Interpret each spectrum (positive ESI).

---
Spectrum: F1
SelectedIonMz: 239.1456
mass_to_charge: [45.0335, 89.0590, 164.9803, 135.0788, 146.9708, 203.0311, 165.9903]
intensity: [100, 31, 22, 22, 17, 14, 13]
label: ["C2H5O+", "C4H9O2+", null, "C9H11O+", null, null, null]
Interpretation: Likely formula C10H22O6 ([M+H]+, ion C10H23O6+). A better scan would help confirm this. Retention 1579 s. Energy setting: 20.
Possible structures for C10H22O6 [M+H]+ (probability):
pentaethylene glycol, OCCOCCOCCOCCOCCO, p=0.46
not listed, p=0.54

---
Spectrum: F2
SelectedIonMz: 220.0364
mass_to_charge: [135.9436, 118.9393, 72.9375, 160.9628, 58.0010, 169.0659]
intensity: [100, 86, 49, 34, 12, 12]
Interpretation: Reads as inorganic or metal-containing ion. Retention 1579 s. Energy setting: 20.

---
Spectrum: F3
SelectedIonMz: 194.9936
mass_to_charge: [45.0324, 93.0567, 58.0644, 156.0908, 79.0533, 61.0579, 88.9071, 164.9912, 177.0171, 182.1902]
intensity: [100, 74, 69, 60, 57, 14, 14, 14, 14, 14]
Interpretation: By mass alone: 45.0324 C2H5O+. Retention 1579 s. Energy setting: 20.

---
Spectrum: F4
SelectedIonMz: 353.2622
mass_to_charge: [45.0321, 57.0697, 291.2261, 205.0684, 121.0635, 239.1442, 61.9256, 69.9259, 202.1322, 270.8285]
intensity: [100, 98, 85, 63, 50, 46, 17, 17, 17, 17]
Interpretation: By mass alone: 57.0697 C4H9+, 45.0321 C2H5O+. Retention 1579 s. Energy setting: 20.

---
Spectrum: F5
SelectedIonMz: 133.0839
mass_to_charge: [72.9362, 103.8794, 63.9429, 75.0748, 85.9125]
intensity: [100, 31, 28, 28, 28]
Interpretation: Ion formula probably C6H13O3+. A better scan would help confirm this. Much of the strong signal is not assigned to this ion. Retention 1579 s. Energy setting: 20.

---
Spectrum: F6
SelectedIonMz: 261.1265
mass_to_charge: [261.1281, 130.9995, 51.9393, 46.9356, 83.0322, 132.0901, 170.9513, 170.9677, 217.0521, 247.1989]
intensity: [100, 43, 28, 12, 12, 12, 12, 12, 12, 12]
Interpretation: Ion formula probably C10H22NaO6+. Another ion of the same compound would help confirm this. Much of the strong signal is not assigned to this ion. Retention 1579 s. Energy setting: 20.

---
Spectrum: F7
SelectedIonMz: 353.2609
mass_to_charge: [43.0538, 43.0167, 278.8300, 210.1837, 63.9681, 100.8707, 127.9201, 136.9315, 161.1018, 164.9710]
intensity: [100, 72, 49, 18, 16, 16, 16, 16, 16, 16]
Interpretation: By mass alone: 43.0538 C3H7+, 43.0167 C2H3O+. Retention 1580 s. Energy setting: 20.

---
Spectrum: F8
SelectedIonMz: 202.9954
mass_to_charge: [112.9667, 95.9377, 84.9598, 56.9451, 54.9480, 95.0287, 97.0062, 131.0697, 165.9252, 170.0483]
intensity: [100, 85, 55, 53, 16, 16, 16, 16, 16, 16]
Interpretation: Reads as inorganic or metal-containing ion. Retention 1580 s. Energy setting: 20.

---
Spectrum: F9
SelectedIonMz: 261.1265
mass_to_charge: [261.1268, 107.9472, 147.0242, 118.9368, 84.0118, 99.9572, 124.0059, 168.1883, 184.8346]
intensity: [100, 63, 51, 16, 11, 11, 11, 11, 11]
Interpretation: The ion is C10H22NaO6+. Another ion of the same compound would help confirm this. Retention 1580 s. Energy setting: 20.

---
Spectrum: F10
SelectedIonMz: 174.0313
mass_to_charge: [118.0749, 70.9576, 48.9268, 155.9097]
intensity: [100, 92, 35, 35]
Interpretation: Reads as inorganic or metal-containing ion. Retention 1580 s. Energy setting: 20.

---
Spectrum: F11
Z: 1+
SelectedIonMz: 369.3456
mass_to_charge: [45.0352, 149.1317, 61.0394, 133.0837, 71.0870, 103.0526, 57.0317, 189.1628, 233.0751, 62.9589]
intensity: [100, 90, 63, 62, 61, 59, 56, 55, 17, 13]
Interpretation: By mass alone: 71.0870 C5H11+, 57.0317 C3H5O+. Retention 1580 s. Energy setting: 20.

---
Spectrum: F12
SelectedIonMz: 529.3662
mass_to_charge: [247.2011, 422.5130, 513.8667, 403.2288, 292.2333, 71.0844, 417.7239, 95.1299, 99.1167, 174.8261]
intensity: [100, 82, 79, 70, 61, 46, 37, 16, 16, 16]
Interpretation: By mass alone: 99.1167 C7H15+, 71.0844 C5H11+. Retention 1580 s. Energy setting: 20.

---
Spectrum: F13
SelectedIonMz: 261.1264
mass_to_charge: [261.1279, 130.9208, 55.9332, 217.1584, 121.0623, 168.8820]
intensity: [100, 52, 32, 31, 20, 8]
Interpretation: Ion formula probably C10H22NaO6+. Another ion of the same compound would help confirm this. Retention 1581 s. Energy setting: 20.

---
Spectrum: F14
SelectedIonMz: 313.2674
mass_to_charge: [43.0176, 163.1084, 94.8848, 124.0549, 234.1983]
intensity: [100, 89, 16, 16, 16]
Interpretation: By mass alone: 43.0176 C2H3O+. Retention 1581 s. Energy setting: 20.

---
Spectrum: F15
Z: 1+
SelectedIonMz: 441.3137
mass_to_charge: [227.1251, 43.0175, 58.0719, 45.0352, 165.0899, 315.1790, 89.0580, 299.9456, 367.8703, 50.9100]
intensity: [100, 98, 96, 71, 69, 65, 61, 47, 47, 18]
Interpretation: By mass alone: 89.0580 C4H9O2+, 45.0352 C2H5O+, 43.0175 C2H3O+. Often a marker: 89.0580 (polyethylene glycol unit); isomers are possible. Retention 1581 s. Energy setting: 20.

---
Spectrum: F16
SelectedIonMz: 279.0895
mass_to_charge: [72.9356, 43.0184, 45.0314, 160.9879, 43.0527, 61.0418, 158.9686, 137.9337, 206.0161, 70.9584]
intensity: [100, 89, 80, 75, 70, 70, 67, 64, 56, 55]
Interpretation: Ion formula probably C18H16OP+. A better scan would help confirm this. Much of the strong signal is not assigned to this ion. The spectrum may be mixed. Retention 1581 s. Energy setting: 20.

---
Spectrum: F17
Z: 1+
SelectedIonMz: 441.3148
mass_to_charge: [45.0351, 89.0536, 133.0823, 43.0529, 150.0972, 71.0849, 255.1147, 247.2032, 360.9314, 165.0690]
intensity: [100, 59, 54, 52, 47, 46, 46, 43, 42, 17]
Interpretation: By mass alone: 71.0849 C5H11+, 45.0351 C2H5O+, 43.0529 C3H7+. Retention 1582 s. Energy setting: 20.

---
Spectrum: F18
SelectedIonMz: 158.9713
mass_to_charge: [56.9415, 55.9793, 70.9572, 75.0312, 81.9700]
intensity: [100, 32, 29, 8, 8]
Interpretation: Reads as inorganic or metal-containing ion. Retention 1582 s. Energy setting: 20.

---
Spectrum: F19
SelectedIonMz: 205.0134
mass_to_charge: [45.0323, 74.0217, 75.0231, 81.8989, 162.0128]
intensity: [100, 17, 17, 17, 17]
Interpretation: By mass alone: 45.0323 C2H5O+. Retention 1582 s. Energy setting: 20.

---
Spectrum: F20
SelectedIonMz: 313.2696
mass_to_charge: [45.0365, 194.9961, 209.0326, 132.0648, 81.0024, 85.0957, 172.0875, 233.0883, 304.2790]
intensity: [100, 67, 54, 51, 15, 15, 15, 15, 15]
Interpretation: Ion formula probably C19H37O3+. A better scan would help confirm this. Much of the strong signal is not assigned to this ion. Retention 1582 s. Energy setting: 20.

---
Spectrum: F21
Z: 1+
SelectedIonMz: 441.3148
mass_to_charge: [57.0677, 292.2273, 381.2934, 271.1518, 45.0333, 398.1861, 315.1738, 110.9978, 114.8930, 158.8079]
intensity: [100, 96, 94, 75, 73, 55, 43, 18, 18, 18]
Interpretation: Losses from the precursor: C2H4O2 to 381.2934. By mass alone: 57.0677 C4H9+, 45.0333 C2H5O+. Retention 1582 s. Energy setting: 20.

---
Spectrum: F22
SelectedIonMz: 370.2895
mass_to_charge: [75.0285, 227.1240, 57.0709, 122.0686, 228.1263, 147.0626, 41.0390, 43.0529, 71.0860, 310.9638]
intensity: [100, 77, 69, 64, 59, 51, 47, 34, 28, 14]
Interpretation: By mass alone: 71.0860 C5H11+, 57.0709 C4H9+, 43.0529 C3H7+, 41.0390 C3H5+. Retention 1582 s. Energy setting: 20.

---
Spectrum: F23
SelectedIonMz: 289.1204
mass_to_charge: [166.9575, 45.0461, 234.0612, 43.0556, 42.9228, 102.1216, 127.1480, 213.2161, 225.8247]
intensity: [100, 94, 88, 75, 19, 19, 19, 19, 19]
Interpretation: By mass alone: 127.1480 C9H19+, 43.0556 C3H7+. Retention 1583 s. Energy setting: 20.

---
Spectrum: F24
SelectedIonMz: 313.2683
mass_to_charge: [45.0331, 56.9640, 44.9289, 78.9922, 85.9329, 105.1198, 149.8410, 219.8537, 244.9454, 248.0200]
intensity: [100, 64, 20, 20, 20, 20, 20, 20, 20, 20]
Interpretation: Ion formula probably C19H37O3+. A better scan would help confirm this. Much of the strong signal is not assigned to this ion. Retention 1583 s. Energy setting: 20.

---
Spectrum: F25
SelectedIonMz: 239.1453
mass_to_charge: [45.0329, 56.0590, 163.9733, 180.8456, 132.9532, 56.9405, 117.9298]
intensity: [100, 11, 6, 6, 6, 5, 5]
label: ["C2H5O+", null, null, null, null, null, null]
Interpretation: Likely formula C10H22O6 ([M+H]+, ion C10H23O6+). A better scan would help confirm this. Retention 1583 s. Energy setting: 20.
Possible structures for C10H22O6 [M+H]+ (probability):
pentaethylene glycol, OCCOCCOCCOCCOCCO, p=0.26
not listed, p=0.74

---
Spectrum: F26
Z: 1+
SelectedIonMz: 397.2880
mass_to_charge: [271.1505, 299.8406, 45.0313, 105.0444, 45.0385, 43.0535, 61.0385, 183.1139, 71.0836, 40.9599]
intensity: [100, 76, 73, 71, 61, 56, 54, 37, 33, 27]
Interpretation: Ion formula probably C23H41O5+. A better scan would help confirm this. Much of the strong signal is not assigned to this ion. Retention 1583 s. Energy setting: 20.

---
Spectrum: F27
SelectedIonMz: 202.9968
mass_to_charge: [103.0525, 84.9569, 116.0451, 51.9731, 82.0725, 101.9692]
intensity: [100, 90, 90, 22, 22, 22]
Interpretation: Reads as inorganic or metal-containing ion. A better scan would help confirm this. Retention 1584 s. Energy setting: 20.

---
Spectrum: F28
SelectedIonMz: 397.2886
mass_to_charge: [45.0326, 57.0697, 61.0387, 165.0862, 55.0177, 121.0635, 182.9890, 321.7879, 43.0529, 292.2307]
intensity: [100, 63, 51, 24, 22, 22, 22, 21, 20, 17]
label: ["C2H5O+", "C4H9+", null, null, "C3H3O+", "C8H9O+", null, null, "C3H7+", null]
Interpretation: Ion formula probably C23H41O5+. A better scan would help confirm this. Retention 1584 s. Energy setting: 20.

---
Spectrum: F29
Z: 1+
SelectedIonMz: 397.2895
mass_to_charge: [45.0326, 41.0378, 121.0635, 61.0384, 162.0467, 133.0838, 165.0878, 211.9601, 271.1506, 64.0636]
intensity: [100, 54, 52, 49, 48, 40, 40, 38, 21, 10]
label: ["C2H5O+", "C3H5+", "C8H9O+", null, null, null, null, null, "C14H23O5+", null]
Interpretation: Ion formula probably C23H41O5+. A better scan would help confirm this. Retention 1585 s. Energy setting: 20.

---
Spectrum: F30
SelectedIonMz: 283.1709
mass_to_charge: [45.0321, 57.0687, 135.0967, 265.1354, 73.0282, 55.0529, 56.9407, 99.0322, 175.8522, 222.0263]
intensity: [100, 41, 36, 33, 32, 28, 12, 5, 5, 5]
label: ["C2H5O+", "C4H9+", null, null, "C3H5O2+", "C4H7+", null, null, null, null]
Interpretation: Likely formula C12H26O7 ([M+H]+, ion C12H27O7+). A better scan would help confirm this. Retention 1585 s. Energy setting: 20.
Possible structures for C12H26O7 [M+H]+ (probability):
Hexaethylene glycol, OCCOCCOCCOCCOCCOCCO, p=0.18
OCCOCC(CCO)(COCCO)COCCO, p=0.08
not listed, p=0.74

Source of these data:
Organism or sample type: Homo sapiens
Acquired on: Bruker TIMS tof MS
Material: urine
Extract: FASP filtrate
Sample: chromatography: Reversed phase; Bruker Intensity Solo 1.8 C18-2 (2.1 × 100 mm 1.8 μm 90 Å); sample source: Urine; factor: Metabolite peak Area
Data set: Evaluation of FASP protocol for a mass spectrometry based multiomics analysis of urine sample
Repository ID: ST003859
